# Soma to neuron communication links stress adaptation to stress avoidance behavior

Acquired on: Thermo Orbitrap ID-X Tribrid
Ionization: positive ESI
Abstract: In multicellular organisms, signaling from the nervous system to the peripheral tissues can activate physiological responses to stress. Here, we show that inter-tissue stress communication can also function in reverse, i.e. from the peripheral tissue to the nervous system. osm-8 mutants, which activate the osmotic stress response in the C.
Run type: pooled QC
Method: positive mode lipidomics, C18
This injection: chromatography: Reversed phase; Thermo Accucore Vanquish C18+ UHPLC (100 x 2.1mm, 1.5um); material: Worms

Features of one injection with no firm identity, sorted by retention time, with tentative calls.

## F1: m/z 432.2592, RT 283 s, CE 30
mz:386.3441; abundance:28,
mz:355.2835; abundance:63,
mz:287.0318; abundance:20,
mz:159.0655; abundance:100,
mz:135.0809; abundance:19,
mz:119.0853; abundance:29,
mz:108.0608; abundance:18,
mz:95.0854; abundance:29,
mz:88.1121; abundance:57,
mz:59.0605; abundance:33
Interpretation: Low-mass fragments fit 119.0853 C9H11+, 95.0854 C7H11+, 88.1121 C5H14N+, 59.0605 C2H7N2+. No formula scored well. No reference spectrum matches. The spectrum may be mixed.

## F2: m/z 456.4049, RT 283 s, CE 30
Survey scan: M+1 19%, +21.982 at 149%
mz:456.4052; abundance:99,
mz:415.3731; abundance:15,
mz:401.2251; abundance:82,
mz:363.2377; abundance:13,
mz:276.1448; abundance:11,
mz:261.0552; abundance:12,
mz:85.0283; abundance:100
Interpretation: Tentative composition C27H54NO4+.

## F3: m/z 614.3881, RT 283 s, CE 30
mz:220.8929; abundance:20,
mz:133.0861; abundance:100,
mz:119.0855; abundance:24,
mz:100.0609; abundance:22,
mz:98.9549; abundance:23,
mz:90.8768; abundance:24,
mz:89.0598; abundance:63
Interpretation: Low-mass fragments fit 133.0861 C6H13O3+, 119.0855 C9H11+, 89.0598 C4H9O2+. No formula scored well. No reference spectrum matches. The spectrum may be mixed.

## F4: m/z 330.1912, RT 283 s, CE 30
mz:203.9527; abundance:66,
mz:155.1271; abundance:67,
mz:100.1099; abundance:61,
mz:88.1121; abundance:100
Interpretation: Tentative composition C16H28NO6+. This scan alone may not settle the call. Much of the strong signal is not assigned to this ion. The spectrum may be mixed.

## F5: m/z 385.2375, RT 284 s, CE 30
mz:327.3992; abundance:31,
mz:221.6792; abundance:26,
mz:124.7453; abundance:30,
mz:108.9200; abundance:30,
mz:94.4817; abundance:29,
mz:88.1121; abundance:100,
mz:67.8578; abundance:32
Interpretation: Ion formula C24H33O4+; adduct and structure open. This scan alone may not settle the call. Much of the strong signal is not assigned to this ion. The spectrum may be mixed.

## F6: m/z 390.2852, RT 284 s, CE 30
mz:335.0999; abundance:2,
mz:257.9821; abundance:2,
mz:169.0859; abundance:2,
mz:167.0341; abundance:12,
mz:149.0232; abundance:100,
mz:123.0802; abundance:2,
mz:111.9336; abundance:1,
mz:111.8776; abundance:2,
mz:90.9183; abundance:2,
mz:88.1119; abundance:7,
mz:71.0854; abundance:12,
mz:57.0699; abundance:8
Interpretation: Tentative composition C20H40NO6+. This ion alone may not settle the call. The spectrum may be mixed.
Peaks: 57.0699 = C4H9+; 71.0854 = C5H11+; 88.1119 = C5H14N+; 149.0232 = C8H5O3+; 167.0341 = C8H7O4+

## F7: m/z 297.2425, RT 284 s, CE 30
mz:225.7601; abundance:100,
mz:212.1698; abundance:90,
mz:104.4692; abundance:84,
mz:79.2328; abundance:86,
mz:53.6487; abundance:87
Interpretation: Tentative composition C18H33O3+. Possibly formed in the source. Much of the strong signal is not assigned to this ion. The spectrum may be mixed.

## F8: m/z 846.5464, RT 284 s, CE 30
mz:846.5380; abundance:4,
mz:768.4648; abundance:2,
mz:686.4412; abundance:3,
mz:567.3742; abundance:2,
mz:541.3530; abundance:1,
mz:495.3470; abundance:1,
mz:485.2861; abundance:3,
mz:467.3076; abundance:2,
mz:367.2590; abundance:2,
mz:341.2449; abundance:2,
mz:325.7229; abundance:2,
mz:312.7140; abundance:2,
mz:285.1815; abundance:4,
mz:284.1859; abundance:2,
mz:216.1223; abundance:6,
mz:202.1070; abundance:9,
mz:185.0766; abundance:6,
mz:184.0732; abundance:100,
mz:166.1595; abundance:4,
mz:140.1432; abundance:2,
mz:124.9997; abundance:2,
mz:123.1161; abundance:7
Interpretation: Tentative composition C44H81NO12P+. The spectrum may be mixed.
Peaks: 123.1161 = C9H15+; 166.1595 = C11H20N+; 184.0732 = C5H15NO4P+; 202.1070 = C9H16NO4+; 216.1223 = C10H18NO4+; 846.5380 = precursor

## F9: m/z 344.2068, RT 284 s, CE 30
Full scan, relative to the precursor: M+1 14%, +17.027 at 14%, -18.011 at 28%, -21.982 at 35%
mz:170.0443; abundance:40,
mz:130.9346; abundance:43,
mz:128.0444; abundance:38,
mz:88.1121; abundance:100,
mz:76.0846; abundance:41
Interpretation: Tentative composition C17H30NO6+. This scan alone may not settle the call.
Peaks: 88.1121 = C5H14N+; 170.0443 = C7H8NO4+ loss of C10H22O2

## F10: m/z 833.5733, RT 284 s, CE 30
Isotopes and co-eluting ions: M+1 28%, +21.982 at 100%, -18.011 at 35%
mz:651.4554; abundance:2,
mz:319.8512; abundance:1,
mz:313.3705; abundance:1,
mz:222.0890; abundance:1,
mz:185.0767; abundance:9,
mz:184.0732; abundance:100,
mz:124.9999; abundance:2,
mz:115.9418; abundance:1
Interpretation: Tentative composition C44H83NO11P+. The selected precursor is its M+1 isotope peak.

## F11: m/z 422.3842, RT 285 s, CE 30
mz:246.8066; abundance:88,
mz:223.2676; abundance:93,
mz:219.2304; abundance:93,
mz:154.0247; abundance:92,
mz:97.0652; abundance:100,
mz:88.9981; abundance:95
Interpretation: Ion formula C23H52NO5+; adduct and structure open. This scan alone may not settle the call. Much of the strong signal is not assigned to this ion. The spectrum may be mixed.

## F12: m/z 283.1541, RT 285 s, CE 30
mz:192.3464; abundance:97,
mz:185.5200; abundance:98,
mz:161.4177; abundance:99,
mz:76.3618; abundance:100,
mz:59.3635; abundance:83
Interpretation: Tentative composition C15H23O5+. This scan alone may not settle the call. Much of the strong signal is not assigned to this ion. The spectrum may be mixed.

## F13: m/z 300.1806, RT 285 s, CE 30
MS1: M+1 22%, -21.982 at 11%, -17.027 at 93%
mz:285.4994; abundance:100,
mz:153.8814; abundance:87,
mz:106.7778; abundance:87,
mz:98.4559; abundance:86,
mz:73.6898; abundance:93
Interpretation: Tentative composition C15H26NO5+. This scan alone may not settle the call. Much of the strong signal is not assigned to this ion.

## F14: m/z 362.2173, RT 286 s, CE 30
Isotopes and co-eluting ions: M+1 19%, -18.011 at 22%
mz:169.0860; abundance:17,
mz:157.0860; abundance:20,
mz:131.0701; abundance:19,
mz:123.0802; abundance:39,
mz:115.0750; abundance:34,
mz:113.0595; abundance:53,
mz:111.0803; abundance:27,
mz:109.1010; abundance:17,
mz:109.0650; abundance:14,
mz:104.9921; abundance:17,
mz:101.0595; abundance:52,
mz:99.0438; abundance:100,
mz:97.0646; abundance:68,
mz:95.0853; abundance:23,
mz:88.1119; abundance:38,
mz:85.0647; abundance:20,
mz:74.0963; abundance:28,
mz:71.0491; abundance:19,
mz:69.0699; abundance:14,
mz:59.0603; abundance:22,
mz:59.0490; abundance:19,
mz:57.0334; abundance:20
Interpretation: Tentative composition C17H32NO7+.
Peaks: 57.0334 = C3H5O+; 59.0490 = C3H7O+; 69.0699 = C5H9+; 71.0491 = C4H7O+; 74.0963 = C4H12N+; 85.0647 = C5H9O+; 88.1119 = C5H14N+; 95.0853 = C7H11+; 97.0646 = C6H9O+; 99.0438 = C5H7O2+; 101.0595 = C5H9O2+; 109.0650 = C7H9O+; 109.1010 = C8H13+; 111.0803 = C7H11O+; 113.0595 = C6H9O2+; 115.0750 = C6H11O2+; 123.0802 = C8H11O+; 131.0701 = C6H11O3+; 157.0860 = C8H13O3+; 169.0860 = C9H13O3+ loss of C8H19NO4
Structure candidates for C17H28O7 [M+NH4]+, most likely first: Monic acid A, CC(=CC(=O)O)CC1OCC(CC2OC2C(C)C(C)O)C(O)C1O (20%); CC(=CC(=O)O)C(O)C1OCC(CC=CC(C)C(C)O)C(O)C1O (7%); other (73%)

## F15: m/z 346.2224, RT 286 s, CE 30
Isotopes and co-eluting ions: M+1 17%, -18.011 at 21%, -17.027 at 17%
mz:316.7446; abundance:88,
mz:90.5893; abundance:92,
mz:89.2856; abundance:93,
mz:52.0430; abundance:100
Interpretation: Tentative composition C17H32NO6+. This scan alone may not settle the call. Much of the strong signal is not assigned to this ion.

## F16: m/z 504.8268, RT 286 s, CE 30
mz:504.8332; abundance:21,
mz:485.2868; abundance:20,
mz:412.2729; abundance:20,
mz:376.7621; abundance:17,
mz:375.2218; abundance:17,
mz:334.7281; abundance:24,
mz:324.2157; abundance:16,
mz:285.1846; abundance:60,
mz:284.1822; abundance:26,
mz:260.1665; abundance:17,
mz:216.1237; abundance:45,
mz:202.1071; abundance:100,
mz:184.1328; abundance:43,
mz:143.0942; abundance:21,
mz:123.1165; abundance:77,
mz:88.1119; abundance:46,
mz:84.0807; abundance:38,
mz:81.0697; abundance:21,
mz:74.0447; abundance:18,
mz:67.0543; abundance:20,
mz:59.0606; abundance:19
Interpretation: Low-mass fragments fit 123.1165 C9H15+, 88.1119 C5H14N+, 84.0807 C5H10N+, 81.0697 C6H9+, 67.0543 C5H7+, 59.0606 C2H7N2+. No formula scored well. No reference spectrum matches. The spectrum may be mixed.

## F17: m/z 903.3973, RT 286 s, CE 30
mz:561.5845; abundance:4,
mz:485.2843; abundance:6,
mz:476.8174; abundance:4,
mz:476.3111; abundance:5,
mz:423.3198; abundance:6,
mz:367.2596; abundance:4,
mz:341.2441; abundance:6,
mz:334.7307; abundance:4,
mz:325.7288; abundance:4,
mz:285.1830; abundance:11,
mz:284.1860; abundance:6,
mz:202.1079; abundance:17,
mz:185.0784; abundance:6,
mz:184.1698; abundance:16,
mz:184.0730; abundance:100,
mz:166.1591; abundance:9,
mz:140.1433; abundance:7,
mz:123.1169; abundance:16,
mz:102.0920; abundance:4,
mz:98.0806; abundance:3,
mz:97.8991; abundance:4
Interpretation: Low-mass fragments fit 166.1591 C11H20N+, 140.1433 C9H18N+, 123.1169 C9H15+. No formula scored well. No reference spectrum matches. The spectrum may be mixed.

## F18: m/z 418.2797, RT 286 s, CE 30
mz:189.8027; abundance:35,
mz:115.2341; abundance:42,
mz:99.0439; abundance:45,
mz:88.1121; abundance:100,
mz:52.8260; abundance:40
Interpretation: Tentative composition C21H40NO7+. This scan alone may not settle the call. The spectrum may be mixed.
Peaks: 88.1121 = C5H14N+; 99.0439 = C5H7O2+

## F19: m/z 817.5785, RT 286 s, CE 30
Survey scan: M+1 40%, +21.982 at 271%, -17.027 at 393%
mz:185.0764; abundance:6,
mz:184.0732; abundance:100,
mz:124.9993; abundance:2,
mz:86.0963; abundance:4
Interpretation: A weak lead: PC 36:3;O2, C44H82NO10P, [M+H]+. The selected precursor is its M+1 isotope peak.

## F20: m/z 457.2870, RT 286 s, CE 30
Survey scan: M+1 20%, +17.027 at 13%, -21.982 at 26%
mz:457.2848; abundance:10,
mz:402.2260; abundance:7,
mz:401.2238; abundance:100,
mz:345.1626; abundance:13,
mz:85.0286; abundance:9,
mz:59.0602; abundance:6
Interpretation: Mass differences fit C4H8 to 401.2238. Low-mass fragments fit 85.0286 C4H5O2+, 59.0602 C2H7N2+. No formula scored well. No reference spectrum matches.

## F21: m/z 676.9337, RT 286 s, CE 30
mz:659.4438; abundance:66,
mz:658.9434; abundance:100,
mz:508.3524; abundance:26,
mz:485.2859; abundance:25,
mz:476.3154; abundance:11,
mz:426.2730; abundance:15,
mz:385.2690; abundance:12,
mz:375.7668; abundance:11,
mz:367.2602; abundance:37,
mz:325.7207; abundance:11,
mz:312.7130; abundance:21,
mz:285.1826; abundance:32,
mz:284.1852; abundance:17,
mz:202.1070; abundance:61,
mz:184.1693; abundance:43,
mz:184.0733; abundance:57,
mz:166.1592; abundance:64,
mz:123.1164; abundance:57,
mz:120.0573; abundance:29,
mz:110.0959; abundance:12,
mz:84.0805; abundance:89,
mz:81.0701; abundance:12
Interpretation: Low-mass fragments fit 166.1592 C11H20N+, 123.1164 C9H15+, 110.0959 C7H12N+, 84.0805 C5H10N+, 81.0701 C6H9+. No formula scored well. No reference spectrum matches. The spectrum may be mixed.

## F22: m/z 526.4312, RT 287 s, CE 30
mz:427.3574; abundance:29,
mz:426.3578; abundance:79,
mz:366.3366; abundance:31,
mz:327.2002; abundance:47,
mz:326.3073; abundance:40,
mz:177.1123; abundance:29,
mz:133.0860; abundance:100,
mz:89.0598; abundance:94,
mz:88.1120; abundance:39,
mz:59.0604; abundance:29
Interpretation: Tentative composition C27H60NO8+. The spectrum may be mixed.
Peaks: 327.2002 = C14H31O8+ loss of C13H29N; 426.3578 = C25H48NO4+ loss of C2H12O4
